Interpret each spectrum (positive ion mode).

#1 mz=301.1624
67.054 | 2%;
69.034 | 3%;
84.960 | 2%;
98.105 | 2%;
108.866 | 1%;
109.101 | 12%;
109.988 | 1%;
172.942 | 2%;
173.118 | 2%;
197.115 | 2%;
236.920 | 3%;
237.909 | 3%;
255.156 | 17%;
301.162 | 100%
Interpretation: Neutral losses: CH2O2 to 255.156. Fragments with one fitting formula: 109.101 C8H13+, 69.034 C4H5O+, 67.054 C5H7+. It comes off at 214 s.

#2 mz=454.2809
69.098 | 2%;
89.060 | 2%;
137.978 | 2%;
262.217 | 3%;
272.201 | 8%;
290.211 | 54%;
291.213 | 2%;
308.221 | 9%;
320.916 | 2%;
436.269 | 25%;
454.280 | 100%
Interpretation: C24H40NO7+; most likely C24H39NO7 as [M+H]+. No structure assigned. It comes off at 218 s.
Annotated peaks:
262.217 = C17H28NO+ loss of C7H12O6
272.201 = C18H26NO+ loss of C6H14O6
290.211 = C18H28NO2+ loss of C6H12O5
308.221 = C18H30NO3+ loss of C6H10O4
436.269 = C24H38NO6+ loss of H2O
454.280 = C24H40NO7+ precursor

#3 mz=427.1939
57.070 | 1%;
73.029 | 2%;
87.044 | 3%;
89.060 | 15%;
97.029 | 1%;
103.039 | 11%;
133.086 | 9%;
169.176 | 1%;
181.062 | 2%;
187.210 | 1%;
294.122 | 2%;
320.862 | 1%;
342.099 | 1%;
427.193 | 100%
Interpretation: Tentative composition C19H32NaO9+. The call may need more than this one scan. It comes off at 225 s.
Annotated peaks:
57.070 = C4H9+
73.029 = C3H5O2+
87.044 = C4H7O2+
89.060 = C4H9O2+
97.029 = C5H5O2+
103.039 = C4H7O3+
133.086 = C6H13O3+
427.193 = C19H32NaO9+ precursor

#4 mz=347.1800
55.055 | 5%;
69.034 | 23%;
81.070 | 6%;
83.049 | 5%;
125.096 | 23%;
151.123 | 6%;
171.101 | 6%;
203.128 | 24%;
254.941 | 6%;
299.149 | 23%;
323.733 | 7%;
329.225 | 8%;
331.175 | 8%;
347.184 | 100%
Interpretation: Ranked ion formulas (unconfirmed): C15H27N2O7+, score 0.18. Fragments with one fitting formula: 151.123 C9H15N2+, 125.096 C8H13O+, 83.049 C5H7O+, 81.070 C6H9+, 69.034 C4H5O+, 55.055 C4H7+. It comes off at 262 s.

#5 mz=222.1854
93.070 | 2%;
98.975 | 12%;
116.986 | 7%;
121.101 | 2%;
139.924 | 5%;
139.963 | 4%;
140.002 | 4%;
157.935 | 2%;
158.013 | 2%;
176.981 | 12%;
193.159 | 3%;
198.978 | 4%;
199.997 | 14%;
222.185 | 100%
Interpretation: Tentative composition C14H24NO+. It comes off at 279 s.

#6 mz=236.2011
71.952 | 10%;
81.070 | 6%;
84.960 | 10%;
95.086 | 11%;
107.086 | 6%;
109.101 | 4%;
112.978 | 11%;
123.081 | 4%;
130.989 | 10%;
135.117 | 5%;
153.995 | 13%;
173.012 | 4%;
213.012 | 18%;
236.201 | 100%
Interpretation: Tentative composition C15H26NO+. Another ion of the same compound would help confirm this. It comes off at 303 s.

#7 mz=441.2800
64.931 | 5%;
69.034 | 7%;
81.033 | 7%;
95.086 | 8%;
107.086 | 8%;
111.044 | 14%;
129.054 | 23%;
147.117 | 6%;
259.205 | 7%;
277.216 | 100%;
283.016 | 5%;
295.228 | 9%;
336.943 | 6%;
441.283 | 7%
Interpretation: Ranked ion formulas (unconfirmed): C19H41N2O9+, score 0.19. Fragments with one fitting formula: 147.117 C11H15+, 111.044 C6H7O2+, 107.086 C8H11+, 95.086 C7H11+, 69.034 C4H5O+. It comes off at 310 s.

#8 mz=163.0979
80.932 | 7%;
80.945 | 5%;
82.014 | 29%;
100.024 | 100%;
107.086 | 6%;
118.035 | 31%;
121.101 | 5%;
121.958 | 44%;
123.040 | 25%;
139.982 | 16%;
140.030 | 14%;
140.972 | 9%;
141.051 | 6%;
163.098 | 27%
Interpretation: Tentative composition C8H11N4+. The call may need more than this one scan. Some main peaks are unassigned, so the spectrum may be mixed. It comes off at 313 s.

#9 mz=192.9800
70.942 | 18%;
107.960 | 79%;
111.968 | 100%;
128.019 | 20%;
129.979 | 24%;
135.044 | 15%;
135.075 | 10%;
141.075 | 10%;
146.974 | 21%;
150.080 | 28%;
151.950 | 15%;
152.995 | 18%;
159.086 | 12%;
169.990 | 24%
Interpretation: Neutral losses: CH2O2 to 146.974. It comes off at 331 s.

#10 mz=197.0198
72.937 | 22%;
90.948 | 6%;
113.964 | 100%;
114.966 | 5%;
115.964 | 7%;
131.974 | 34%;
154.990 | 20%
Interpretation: Likely inorganic or metal-containing ion. It comes off at 359 s.

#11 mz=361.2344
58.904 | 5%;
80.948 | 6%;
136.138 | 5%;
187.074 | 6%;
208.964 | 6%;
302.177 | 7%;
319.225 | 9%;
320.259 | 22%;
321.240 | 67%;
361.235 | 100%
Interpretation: Tentative composition C20H34NaO4+. It comes off at 404 s.
Annotated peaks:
319.225 = C18H32NaO3+ loss of C2H2O
361.235 = C20H34NaO4+ precursor
Ranked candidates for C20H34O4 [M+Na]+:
0.16 Nuapapuin b, C=C1CCCC(C)(C)C1CCC1(C)CCC(C(C)C(=O)OC)OO1
0.84 not listed

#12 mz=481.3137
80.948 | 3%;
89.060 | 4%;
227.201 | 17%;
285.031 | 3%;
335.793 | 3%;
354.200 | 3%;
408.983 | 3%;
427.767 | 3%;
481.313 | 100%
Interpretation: Ranked ion formulas (unconfirmed): C25H46NaO7+, score 0.14. Fragments with one fitting formula: 89.060 C4H9O2+. Often a marker: 89.060 (polyethylene glycol unit); isomers are possible. It comes off at 408 s.

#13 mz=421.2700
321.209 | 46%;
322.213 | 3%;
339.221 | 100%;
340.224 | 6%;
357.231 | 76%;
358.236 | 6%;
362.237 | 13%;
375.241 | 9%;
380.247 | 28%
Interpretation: Ranked ion formulas (unconfirmed): C23H37N2O5+, score 0.18. It comes off at 411 s.

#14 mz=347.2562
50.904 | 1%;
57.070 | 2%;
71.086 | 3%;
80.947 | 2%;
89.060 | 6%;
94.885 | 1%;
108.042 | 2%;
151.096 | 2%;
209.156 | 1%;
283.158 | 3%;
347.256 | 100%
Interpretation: Fragments with one fitting formula: 89.060 C4H9O2+, 71.086 C5H11+, 57.070 C4H9+. Often a marker: 89.060 (polyethylene glycol unit); isomers are possible. It comes off at 444 s.

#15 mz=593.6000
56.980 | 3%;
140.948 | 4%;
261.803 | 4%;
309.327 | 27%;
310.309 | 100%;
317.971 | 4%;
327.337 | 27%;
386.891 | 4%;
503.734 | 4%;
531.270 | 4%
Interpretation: [M+H]+ of C38H76N2O2; probably CCCCCCCCCCCCCCCCCC(=O)NCCNC(=O)CCCCCCCCCCCCCCCCC or a near isomer. It comes off at 568 s.
Annotated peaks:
309.327 = C20H41N2+
310.309 = C20H40NO+
327.337 = C20H43N2O+
Ranked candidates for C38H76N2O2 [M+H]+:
0.74 CCCCCCCCCCCCCCCCCC(=O)NCCNC(=O)CCCCCCCCCCCCCCCCC
0.26 not listed

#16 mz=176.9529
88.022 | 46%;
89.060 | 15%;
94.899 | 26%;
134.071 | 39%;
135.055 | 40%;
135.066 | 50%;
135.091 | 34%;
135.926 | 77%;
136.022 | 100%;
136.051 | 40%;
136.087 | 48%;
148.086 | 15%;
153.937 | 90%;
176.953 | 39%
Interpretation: No confident match or formula. It comes off at 570 s.

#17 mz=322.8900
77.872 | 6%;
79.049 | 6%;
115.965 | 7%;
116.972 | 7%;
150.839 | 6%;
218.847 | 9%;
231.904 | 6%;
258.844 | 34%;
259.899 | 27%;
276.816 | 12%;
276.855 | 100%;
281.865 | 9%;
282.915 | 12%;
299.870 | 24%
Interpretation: Likely inorganic or metal-containing ion. It comes off at 580 s.

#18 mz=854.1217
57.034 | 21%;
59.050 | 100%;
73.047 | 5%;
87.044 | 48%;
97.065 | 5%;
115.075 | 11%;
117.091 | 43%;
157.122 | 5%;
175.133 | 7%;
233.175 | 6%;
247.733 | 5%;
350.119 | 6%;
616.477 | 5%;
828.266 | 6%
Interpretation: Fragments with one fitting formula: 115.075 C6H11O2+, 87.044 C4H7O2+, 59.050 C3H7O+, 57.034 C3H5O+. It comes off at 597 s.

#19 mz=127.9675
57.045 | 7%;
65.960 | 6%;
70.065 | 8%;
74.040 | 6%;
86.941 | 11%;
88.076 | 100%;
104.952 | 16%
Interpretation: Unknown. It comes off at 634 s.

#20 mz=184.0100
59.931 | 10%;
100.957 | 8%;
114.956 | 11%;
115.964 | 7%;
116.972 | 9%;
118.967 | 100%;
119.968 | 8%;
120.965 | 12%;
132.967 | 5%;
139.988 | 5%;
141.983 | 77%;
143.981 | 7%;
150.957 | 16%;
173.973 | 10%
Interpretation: Likely inorganic or metal-containing ion. It comes off at 694 s.

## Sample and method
Instrument: Q Exactive
Run type: blank
Method: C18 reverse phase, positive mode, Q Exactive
Data set: ONR Primary - plasma
MassIVE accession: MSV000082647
